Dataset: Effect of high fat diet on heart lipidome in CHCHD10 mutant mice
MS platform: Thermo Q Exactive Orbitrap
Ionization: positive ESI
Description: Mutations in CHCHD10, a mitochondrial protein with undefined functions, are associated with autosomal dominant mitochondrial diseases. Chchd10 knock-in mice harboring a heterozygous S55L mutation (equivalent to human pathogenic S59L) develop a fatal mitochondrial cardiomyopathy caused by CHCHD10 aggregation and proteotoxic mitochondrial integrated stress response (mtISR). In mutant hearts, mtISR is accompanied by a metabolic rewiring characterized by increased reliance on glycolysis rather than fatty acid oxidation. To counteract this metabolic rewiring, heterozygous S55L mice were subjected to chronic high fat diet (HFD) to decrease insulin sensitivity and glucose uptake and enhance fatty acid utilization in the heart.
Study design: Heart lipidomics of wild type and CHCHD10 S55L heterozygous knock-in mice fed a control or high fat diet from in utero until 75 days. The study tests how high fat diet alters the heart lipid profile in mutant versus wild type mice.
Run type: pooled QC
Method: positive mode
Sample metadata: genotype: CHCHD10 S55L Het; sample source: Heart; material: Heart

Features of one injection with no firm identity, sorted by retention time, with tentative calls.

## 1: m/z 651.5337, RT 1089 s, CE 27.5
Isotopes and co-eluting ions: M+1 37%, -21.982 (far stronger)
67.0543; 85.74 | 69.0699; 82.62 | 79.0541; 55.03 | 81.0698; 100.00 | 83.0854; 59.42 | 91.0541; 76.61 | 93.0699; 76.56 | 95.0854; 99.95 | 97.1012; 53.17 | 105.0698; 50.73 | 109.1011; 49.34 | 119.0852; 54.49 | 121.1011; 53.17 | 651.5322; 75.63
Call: Fragments with one fitting formula: 121.1011 C9H13+, 119.0852 C9H11+, 109.1011 C8H13+, 105.0698 C8H9+, 97.1012 C7H13+, 95.0854 C7H11+, 93.0699 C7H9+, 91.0541 C7H7+, 83.0854 C6H11+, 81.0698 C6H9+, 79.0541 C6H7+, 69.0699 C5H9+, 67.0543 C5H7+. Possible markers: 91.0541 (benzyl or tropylium).

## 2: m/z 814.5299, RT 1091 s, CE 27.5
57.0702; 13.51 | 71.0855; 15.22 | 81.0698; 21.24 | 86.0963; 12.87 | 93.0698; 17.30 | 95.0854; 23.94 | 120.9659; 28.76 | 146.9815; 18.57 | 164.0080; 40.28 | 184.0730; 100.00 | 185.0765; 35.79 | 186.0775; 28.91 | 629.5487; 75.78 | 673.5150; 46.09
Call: Best ion formula, uncertain: C45H78NNaO8P+. Another ion of the same compound would help confirm this. Confidence 0.56. The spectrum may be mixed.
Fragment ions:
  m/z 57.0702 C4H9+
  m/z 71.0855 C5H11+
  m/z 81.0698 C6H9+
  m/z 86.0963 C5H12N+
  m/z 93.0698 C7H9+
  m/z 95.0854 C7H11+
  m/z 146.9815 C2H5NaO4P+
  m/z 164.0080 C2H8NNaO4P+
  m/z 673.5150 C43H70NaO4+

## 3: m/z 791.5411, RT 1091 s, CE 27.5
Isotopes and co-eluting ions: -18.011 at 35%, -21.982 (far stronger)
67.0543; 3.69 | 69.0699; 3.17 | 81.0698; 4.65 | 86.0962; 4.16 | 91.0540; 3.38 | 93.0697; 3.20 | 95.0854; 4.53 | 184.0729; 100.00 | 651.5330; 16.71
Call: Best ion formula, uncertain: C45H77NO8P+.

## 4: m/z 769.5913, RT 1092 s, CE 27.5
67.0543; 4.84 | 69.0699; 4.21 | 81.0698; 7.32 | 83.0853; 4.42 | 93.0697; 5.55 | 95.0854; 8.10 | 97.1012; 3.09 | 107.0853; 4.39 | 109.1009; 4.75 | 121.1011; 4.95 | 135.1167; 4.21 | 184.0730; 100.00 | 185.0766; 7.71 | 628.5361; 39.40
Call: Probably LPC 36:4, C44H82NO7P, as [M+H]+. What was isolated is the M+1 isotope of that ion. Confidence 0.85. The spectrum may be mixed.

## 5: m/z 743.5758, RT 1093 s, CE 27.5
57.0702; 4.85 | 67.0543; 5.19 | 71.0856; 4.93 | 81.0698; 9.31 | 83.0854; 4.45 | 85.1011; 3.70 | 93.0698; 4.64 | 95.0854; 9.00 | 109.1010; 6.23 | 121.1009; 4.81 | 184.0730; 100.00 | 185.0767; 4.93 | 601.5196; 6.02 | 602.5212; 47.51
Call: Probably PC O-34:3, C42H80NO7P, as [M+H]+. What was isolated is the M+1 isotope of that ion. Confidence 0.77. The spectrum may be mixed.

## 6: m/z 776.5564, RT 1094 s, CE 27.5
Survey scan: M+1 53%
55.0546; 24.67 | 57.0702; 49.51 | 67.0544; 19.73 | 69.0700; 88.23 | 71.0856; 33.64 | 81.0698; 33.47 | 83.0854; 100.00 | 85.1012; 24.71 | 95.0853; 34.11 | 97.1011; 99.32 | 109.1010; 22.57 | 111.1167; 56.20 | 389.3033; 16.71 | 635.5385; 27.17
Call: Best ion formula, uncertain: C45H79NO7P+. Confidence 0.71.
Fragment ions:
  m/z 55.0546 C4H7+
  m/z 57.0702 C4H9+
  m/z 67.0544 C5H7+
  m/z 69.0700 C5H9+
  m/z 71.0856 C5H11+
  m/z 81.0698 C6H9+
  m/z 83.0854 C6H11+
  m/z 85.1012 C6H13+
  m/z 95.0853 C7H11+
  m/z 97.1011 C7H13+
  m/z 109.1010 C8H13+
  m/z 111.1167 C8H15+
  m/z 389.3033 C25H41O3+
  m/z 635.5385 C43H71O3+

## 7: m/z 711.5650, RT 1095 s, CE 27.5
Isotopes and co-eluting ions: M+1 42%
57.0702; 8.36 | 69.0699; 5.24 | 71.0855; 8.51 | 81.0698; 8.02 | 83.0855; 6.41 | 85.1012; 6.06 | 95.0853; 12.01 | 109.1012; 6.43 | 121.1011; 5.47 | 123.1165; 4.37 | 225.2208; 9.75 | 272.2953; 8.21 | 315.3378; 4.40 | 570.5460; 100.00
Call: Ranked ion formulas (unconfirmed): C44H75N2O5+ 0.30. Neutral losses: C2H8NO4P to 570.5460. Fragments with one fitting formula: 121.1011 C9H13+, 109.1012 C8H13+, 95.0853 C7H11+, 85.1012 C6H13+, 83.0855 C6H11+, 81.0698 C6H9+, 71.0855 C5H11+, 69.0699 C5H9+, 57.0702 C4H9+.

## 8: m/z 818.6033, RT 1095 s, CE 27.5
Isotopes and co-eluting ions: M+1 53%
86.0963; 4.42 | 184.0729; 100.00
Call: C48H85NO7P+; most likely C48H84NO7P as [M+H]+. No structure assigned. Class: Glycerophospholipids. Confidence 0.89.
Fragment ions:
  m/z 86.0963 C5H12N+

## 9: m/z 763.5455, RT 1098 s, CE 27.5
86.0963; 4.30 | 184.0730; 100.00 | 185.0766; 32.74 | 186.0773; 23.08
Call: Best ion formula, uncertain: C44H77NO7P+. What was isolated is the M+1 isotope of that ion. Confidence 0.76. The spectrum may be mixed.

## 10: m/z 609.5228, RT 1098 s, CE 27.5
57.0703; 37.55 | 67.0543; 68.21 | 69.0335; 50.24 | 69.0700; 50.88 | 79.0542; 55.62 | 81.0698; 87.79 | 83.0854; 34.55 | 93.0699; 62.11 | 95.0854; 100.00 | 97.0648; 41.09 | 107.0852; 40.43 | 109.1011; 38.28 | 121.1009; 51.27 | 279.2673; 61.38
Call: Best ion formula, uncertain: C41H69O3+. Another ion of the same compound would help confirm this. Confidence 0.78.
Fragment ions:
  m/z 57.0703 C4H9+
  m/z 67.0543 C5H7+
  m/z 69.0335 C4H5O+
  m/z 69.0700 C5H9+
  m/z 79.0542 C6H7+
  m/z 81.0698 C6H9+
  m/z 83.0854 C6H11+
  m/z 93.0699 C7H9+
  m/z 95.0854 C7H11+
  m/z 97.0648 C6H9O+
  m/z 107.0852 C8H11+
  m/z 109.1011 C8H13+
  m/z 121.1009 C9H13+
  m/z 279.2673 C19H35O+

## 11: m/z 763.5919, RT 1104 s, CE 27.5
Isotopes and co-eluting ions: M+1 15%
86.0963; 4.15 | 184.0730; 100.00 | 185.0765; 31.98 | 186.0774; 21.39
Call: Best ion formula, uncertain: C41H84N2O8P+. Confidence 0.68.
Fragment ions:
  m/z 86.0963 C5H12N+

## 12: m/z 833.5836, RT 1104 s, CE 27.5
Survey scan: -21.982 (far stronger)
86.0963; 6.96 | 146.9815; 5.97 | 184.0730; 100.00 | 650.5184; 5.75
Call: Ion formula C46H84NNaO8P+; adduct and structure open. What was isolated is the M+1 isotope of that ion. Confidence 0.95.

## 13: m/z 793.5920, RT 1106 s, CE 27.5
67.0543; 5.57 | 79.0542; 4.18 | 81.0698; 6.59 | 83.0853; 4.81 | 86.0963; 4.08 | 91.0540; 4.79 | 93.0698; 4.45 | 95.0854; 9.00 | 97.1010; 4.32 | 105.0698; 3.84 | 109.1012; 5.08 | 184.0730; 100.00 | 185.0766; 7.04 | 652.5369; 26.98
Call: Fragments with one fitting formula: 109.1012 C8H13+, 95.0854 C7H11+, 81.0698 C6H9+, 67.0543 C5H7+. The spectrum may be mixed.

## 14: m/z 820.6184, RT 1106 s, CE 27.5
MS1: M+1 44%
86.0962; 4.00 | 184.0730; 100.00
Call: C48H87NO7P+; most likely C48H86NO7P as [M+H]+. No structure assigned. Confidence 0.85.

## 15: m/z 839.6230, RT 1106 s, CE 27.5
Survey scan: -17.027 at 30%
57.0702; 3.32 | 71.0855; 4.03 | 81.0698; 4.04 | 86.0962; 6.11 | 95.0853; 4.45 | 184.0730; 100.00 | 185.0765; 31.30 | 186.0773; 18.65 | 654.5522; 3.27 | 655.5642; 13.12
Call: Best ion formula, uncertain: C47H88N2O8P+. Another ion of the same compound would help confirm this. Confidence 0.73.
Fragment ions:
  m/z 71.0855 C5H11+
  m/z 81.0698 C6H9+
  m/z 86.0962 C5H12N+
  m/z 95.0853 C7H11+
  m/z 655.5642 C43H75O4+

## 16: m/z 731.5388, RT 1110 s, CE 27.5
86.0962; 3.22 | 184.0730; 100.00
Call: Best ion formula, uncertain: C40H77NO8P+. The spectrum may be mixed.

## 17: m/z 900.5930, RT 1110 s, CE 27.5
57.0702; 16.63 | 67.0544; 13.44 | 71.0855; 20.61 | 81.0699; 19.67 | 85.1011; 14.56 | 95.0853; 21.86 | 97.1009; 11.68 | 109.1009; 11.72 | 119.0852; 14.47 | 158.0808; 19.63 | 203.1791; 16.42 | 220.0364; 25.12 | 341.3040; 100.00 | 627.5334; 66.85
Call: C48H87NO12P+; most likely C48H86NO12P as [M+H]+. No structure assigned. Confidence 0.82.
Fragment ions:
  m/z 57.0702 C4H9+
  m/z 67.0544 C5H7+
  m/z 71.0855 C5H11+
  m/z 81.0699 C6H9+
  m/z 85.1011 C6H13+
  m/z 95.0853 C7H11+
  m/z 97.1009 C7H13+
  m/z 109.1009 C8H13+
  m/z 119.0852 C9H11+
  m/z 158.0808 C7H12NO3+
  m/z 203.1791 C15H23+
  m/z 220.0364 C7H11NO5P+
  m/z 341.3040 C21H41O3+
  m/z 627.5334 C41H71O4+

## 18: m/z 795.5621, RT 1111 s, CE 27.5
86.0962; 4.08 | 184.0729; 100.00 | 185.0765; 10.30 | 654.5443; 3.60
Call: Best ion formula, uncertain: C44H80N2O8P+. Another ion of the same compound would help confirm this. Confidence 0.74. The spectrum may be mixed.
Fragment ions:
  m/z 86.0962 C5H12N+

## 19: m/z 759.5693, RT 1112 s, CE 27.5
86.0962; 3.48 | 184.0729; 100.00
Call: Probably PC 34:2, C42H80NO8P, as [M+H]+. What was isolated is the M+1 isotope of that ion. Confidence 0.87. The spectrum may be mixed.

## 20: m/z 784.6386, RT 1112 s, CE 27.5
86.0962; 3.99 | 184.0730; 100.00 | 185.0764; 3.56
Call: Probably SM 40:3;O2, C45H87N2O6P, as [M+H]+. What was isolated is the M+1 isotope of that ion. Confidence 0.89. The spectrum may be mixed.

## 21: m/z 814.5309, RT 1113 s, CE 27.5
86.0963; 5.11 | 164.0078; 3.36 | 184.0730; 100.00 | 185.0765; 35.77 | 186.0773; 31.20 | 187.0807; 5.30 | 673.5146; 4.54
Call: Best ion formula, uncertain: C45H78NNaO8P+. Confidence 0.78. The spectrum may be mixed.
Fragment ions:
  m/z 86.0963 C5H12N+
  m/z 673.5146 C43H70NaO4+

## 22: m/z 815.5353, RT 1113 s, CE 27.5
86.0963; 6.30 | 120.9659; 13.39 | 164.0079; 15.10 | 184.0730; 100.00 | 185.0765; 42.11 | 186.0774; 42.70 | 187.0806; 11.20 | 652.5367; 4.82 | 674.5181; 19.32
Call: Best ion formula, uncertain: C45H78NNaO8P+. What was isolated is the M+1 isotope of that ion. Confidence 0.76. The spectrum may be mixed.

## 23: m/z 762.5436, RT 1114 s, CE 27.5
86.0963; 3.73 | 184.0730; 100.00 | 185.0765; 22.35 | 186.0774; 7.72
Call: Best ion formula, uncertain: C44H77NO7P+. Class: Glycerophospholipids. Confidence 0.78. The spectrum may be mixed.

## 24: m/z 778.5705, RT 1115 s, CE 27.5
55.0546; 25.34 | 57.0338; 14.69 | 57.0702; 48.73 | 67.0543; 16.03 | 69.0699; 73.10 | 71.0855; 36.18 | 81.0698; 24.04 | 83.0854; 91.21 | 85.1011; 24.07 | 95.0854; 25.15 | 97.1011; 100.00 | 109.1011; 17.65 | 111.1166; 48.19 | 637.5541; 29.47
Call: Best ion formula, uncertain: C43H82NNaO7P+. Another ion of the same compound would help confirm this. Confidence 0.73.
Fragment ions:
  m/z 55.0546 C4H7+
  m/z 57.0338 C3H5O+
  m/z 57.0702 C4H9+
  m/z 67.0543 C5H7+
  m/z 69.0699 C5H9+
  m/z 71.0855 C5H11+
  m/z 81.0698 C6H9+
  m/z 83.0854 C6H11+
  m/z 85.1011 C6H13+
  m/z 95.0854 C7H11+
  m/z 97.1011 C7H13+
  m/z 109.1011 C8H13+
  m/z 111.1166 C8H15+

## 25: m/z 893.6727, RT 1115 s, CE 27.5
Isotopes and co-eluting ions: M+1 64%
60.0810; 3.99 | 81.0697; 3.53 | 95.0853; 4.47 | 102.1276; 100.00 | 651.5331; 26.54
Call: Best ion formula, uncertain: C51H94N2O8P+.
Fragment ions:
  m/z 95.0853 C7H11+
  m/z 102.1276 C6H16N+

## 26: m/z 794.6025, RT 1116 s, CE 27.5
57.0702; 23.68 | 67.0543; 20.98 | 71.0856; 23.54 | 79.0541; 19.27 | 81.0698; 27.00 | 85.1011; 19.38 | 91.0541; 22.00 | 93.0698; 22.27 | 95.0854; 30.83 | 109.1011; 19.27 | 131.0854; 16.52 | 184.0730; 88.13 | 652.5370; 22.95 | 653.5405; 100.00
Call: C46H85NO7P+; most likely C46H84NO7P as [M+H]+. No structure assigned. Class: Glycerophospholipids. This scan alone may not settle the call. Confidence 0.77. The spectrum may be mixed.
Fragment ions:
  m/z 57.0702 C4H9+
  m/z 67.0543 C5H7+
  m/z 71.0856 C5H11+
  m/z 79.0541 C6H7+
  m/z 81.0698 C6H9+
  m/z 85.1011 C6H13+
  m/z 91.0541 C7H7+
  m/z 93.0698 C7H9+
  m/z 95.0854 C7H11+
  m/z 109.1011 C8H13+
  m/z 131.0854 C10H11+

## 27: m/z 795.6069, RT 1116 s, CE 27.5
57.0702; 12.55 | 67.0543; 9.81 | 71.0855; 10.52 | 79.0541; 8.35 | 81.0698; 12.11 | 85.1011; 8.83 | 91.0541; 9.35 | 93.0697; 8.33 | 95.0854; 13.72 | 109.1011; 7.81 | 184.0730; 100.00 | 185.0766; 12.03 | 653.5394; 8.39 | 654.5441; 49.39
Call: Probably PC O-38:5, C46H84NO7P, as [M+H]+. What was isolated is the M+1 isotope of that ion. Confidence 0.77. The spectrum may be mixed.

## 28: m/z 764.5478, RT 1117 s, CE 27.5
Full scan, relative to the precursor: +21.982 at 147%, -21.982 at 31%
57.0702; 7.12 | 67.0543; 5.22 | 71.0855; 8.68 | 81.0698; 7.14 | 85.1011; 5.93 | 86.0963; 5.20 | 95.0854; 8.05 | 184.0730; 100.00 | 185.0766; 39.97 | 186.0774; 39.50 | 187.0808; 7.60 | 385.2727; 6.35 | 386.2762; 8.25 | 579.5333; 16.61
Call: Fragments with one fitting formula: 95.0854 C7H11+, 86.0963 C5H12N+, 85.1011 C6H13+, 81.0698 C6H9+, 71.0855 C5H11+, 67.0543 C5H7+, 57.0702 C4H9+.

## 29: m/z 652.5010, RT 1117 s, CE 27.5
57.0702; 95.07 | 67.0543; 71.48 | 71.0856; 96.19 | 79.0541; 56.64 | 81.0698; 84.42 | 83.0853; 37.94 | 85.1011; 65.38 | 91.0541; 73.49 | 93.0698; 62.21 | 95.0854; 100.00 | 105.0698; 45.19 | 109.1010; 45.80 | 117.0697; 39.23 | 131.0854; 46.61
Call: Fragments with one fitting formula: 131.0854 C10H11+, 117.0697 C9H9+, 109.1010 C8H13+, 105.0698 C8H9+, 95.0854 C7H11+, 93.0698 C7H9+, 91.0541 C7H7+, 85.1011 C6H13+, 83.0853 C6H11+, 81.0698 C6H9+, 79.0541 C6H7+, 71.0856 C5H11+, 67.0543 C5H7+, 57.0702 C4H9+. Possible markers: 91.0541 (benzyl or tropylium). The spectrum may be mixed.
